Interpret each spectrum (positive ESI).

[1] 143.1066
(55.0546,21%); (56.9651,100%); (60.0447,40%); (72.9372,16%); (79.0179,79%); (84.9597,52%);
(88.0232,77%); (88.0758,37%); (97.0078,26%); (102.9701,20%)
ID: C8H15O2+; most likely C8H14O2 as [M+H]+. No structure assigned. Some main peaks are unassigned, so the spectrum may be mixed. Retention 565 s.

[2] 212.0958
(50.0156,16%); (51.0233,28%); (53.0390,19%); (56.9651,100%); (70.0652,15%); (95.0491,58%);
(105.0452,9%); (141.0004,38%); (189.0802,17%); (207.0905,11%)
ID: Fragments with one fitting formula: 70.0652 C4H8N+, 53.0390 C4H5+, 51.0233 C4H3+. Possible markers: 70.0652 (proline immonium). Retention 463 s.

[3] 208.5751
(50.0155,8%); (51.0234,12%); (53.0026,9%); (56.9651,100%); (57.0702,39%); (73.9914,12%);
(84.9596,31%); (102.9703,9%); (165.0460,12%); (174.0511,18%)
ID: Not annotated. Retention 579 s.

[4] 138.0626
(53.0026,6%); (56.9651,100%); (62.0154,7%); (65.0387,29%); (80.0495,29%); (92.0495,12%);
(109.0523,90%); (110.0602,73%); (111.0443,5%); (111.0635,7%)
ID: Unknown. Retention 584 s.

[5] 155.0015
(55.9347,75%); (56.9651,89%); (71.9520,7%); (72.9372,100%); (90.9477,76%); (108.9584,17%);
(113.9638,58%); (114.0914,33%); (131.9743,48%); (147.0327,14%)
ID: Reads as inorganic or metal-containing ion. Retention 462 s.

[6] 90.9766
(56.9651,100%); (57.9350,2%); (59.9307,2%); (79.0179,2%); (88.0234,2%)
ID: Reads as inorganic or metal-containing ion. Retention 466 s.

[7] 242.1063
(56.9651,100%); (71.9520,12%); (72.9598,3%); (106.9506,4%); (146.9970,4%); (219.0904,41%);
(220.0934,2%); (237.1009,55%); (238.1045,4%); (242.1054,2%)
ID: Reads as metal adduct ion. Retention 588 s.

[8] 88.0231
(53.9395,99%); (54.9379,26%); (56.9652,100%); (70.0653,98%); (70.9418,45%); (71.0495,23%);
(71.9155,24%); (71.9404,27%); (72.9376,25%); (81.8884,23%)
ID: No annotation. Retention 498 s.

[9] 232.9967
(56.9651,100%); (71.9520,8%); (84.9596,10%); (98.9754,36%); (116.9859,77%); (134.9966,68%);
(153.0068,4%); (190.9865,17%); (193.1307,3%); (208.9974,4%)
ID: Likely calcium adduct ion: CaC6H9O7+. Retention 468 s.

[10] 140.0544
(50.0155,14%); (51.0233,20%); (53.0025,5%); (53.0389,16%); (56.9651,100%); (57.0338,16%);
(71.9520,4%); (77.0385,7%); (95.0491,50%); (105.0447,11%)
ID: Fragments with one fitting formula: 77.0385 C6H5+, 53.0389 C4H5+, 51.0233 C4H3+. Retention 461 s.

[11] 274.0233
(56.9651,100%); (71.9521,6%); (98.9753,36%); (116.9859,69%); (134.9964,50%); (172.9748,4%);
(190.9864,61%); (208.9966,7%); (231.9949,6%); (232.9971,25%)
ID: Likely calcium adduct ion: CaC8H12NO7+. Retention 468 s.

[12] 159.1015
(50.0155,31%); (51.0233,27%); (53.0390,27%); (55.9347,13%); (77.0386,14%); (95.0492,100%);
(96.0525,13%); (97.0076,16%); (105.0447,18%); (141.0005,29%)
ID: C8H15O3+; most likely C8H14O3 as [M+H]+. No structure assigned. Retention 460 s.
Fragment ions: m/z 95.0492 C6H7O+ (C2H8O2 lost); m/z 77.0386 C6H5+ (C2H10O3 lost); m/z 53.0390 C4H5+ (C4H10O3 lost); m/z 51.0233 C4H3+ (C4H12O3 lost); m/z 50.0155 C4H2+•

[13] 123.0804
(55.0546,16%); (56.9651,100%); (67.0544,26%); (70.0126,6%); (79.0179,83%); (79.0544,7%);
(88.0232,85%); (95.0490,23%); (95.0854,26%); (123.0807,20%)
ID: C8H11O+; most likely C8H10O as [M+H]+. No structure assigned. Retention 543 s.

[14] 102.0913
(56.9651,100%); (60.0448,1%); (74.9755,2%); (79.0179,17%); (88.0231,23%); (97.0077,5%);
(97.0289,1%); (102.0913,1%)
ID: Ion formula probably C5H12NO+. Another ion of the same compound would help confirm this. Some main peaks are unassigned, so the spectrum may be mixed. Retention 438 s.

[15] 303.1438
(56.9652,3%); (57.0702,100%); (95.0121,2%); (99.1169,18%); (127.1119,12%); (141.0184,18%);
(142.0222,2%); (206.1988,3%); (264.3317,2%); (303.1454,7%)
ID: C14H23O7+; most likely C14H22O7 as [M+H]+. No structure assigned. Retention 455 s.
Fragment ions: m/z 303.1454 C14H23O7+ precursor; m/z 141.0184 C6H5O4+ (C8H18O3 lost); m/z 127.1119 C8H15O+ (C6H8O6 lost); m/z 99.1169 C7H15+; m/z 57.0702 C4H9+
Possible structures for C14H22O7 [M+H]+ (probability): CCCCC(CC)C(=O)OCC(O)C1OC(=O)C(O)=C1O, p=19%; CCCC(CCC)C(=O)OCC(O)C1OC(=O)C(O)=C1O, p=13%; CCCCC(CC)C(=O)OC1=C(O)C(=O)OC1C(O)CO, p=6%; CCCCC(CC)C(=O)OC1=C(O)C(C(O)CO)OC1=O, p=3%; something else, p=59%

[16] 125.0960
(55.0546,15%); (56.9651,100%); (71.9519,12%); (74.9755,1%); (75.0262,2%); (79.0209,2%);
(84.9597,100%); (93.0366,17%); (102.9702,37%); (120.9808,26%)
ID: Ion formula probably C8H13O+. The call may need more than this one scan. Some main peaks are unassigned, so the spectrum may be mixed. Retention 580 s.

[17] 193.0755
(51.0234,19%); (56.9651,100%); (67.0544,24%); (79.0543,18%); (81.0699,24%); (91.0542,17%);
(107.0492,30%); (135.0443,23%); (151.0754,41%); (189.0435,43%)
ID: Fragments with one fitting formula: 91.0542 C7H7+, 81.0699 C6H9+, 67.0544 C5H7+, 51.0234 C4H3+. Possible markers: 91.0542 (benzyl or tropylium). Retention 529 s.

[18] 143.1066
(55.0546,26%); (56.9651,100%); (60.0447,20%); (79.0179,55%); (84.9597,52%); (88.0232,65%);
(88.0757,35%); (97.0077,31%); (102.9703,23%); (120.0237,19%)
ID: C8H15O2+; most likely C8H14O2 as [M+H]+. No structure assigned. Some main peaks are unassigned, so the spectrum may be mixed. Retention 523 s.

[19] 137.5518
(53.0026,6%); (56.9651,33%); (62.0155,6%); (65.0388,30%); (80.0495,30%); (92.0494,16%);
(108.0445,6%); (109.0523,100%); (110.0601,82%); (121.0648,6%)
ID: Unassigned. Retention 459 s.

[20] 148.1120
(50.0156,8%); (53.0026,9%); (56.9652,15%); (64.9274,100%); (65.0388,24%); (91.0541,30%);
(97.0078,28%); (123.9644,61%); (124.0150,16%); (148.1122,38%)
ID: Fragments with one fitting formula: 91.0541 C7H7+, 65.0388 C5H5+. Possible markers: 91.0541 (benzyl or tropylium). Retention 558 s.

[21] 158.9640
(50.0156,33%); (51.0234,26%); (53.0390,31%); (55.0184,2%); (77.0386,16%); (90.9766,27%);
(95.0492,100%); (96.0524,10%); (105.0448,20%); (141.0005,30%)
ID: Not annotated. Retention 588 s.

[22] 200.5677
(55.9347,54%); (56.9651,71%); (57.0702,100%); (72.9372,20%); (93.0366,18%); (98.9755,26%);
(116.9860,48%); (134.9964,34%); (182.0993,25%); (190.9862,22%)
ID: No annotation. Retention 468 s.

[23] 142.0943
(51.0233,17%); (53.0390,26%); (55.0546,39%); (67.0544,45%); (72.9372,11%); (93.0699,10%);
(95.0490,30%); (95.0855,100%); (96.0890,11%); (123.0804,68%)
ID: C8H13O2+; most likely C8H12O2 as [M+H]+. No structure assigned. What was isolated is the M+1 isotope of that ion. Retention 545 s.

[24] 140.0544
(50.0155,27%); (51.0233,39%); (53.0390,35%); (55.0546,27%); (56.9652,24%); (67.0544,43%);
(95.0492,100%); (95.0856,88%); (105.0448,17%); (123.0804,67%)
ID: Fragments with one fitting formula: 67.0544 C5H7+, 55.0546 C4H7+, 53.0390 C4H5+, 51.0233 C4H3+. Retention 546 s.

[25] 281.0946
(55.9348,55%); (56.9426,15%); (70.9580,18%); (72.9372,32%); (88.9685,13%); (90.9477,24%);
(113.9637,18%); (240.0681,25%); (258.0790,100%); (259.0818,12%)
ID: Likely iron adduct ion: FeC12H21N2O2+. Retention 588 s.

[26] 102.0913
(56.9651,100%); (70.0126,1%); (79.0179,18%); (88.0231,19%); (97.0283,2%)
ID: Ion formula probably C5H12NO+. Another ion of the same compound would help confirm this. Some main peaks are unassigned, so the spectrum may be mixed. Retention 578 s.

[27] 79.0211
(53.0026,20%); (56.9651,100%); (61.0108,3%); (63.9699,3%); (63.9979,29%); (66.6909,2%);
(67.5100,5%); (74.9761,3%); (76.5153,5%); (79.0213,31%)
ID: Composition C2H7OS+; not identified further. Some main peaks are unassigned, so the spectrum may be mixed. Retention 519 s.

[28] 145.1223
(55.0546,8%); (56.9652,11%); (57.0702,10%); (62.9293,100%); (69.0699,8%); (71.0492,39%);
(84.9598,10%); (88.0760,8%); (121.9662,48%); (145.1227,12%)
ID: C8H17O2+; most likely C8H16O2 as [M+H]+. No structure assigned. Some main peaks are unassigned, so the spectrum may be mixed. Retention 587 s.

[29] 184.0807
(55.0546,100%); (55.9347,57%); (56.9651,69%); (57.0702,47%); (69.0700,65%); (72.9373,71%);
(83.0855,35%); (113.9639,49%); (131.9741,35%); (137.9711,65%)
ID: Fragments with one fitting formula: 83.0855 C6H11+, 69.0700 C5H9+, 57.0702 C4H9+, 55.0546 C4H7+. Retention 567 s.

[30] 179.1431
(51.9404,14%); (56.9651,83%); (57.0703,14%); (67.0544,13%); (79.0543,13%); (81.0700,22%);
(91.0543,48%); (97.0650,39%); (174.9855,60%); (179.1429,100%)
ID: C12H19O+; most likely C12H18O as [M+H]+. No structure assigned. Retention 496 s.

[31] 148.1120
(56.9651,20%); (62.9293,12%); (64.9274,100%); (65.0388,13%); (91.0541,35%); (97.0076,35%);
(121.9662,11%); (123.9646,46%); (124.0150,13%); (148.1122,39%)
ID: Fragments with one fitting formula: 91.0541 C7H7+, 65.0388 C5H5+. Possible markers: 91.0541 (benzyl or tropylium). Retention 438 s.

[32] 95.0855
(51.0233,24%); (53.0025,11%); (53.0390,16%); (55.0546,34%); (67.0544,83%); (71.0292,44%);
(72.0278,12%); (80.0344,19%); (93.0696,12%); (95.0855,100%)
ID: Ion formula probably C7H11+. Retention 545 s.
Fragment ions: m/z 95.0855 C7H11+ precursor; m/z 67.0544 C5H7+ (C2H4 lost); m/z 55.0546 C4H7+ (C3H4 lost); m/z 53.0390 C4H5+ (C3H6 lost); m/z 51.0233 C4H3+ (C3H8 lost)

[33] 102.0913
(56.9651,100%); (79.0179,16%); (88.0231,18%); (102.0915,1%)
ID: Composition C5H12NO+; not identified further. Another ion of the same compound would help confirm this. Some main peaks are unassigned, so the spectrum may be mixed. Retention 511 s.

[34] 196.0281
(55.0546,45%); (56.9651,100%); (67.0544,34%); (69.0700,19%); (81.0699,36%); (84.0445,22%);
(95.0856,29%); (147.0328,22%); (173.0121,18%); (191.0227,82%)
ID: Fragments with one fitting formula: 84.0445 C4H6NO+, 67.0544 C5H7+, 55.0546 C4H7+. Possible markers: 84.0445 (glutamate or glutamine fragment). Retention 461 s.

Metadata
Organism: Homo sapiens
Instrument: Q Exactive
Study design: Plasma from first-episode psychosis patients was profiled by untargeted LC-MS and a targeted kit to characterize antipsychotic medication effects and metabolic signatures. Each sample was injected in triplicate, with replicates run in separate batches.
Clinical group: first episode psychosis
Material: plasma
Method: 10 uL injection
Project: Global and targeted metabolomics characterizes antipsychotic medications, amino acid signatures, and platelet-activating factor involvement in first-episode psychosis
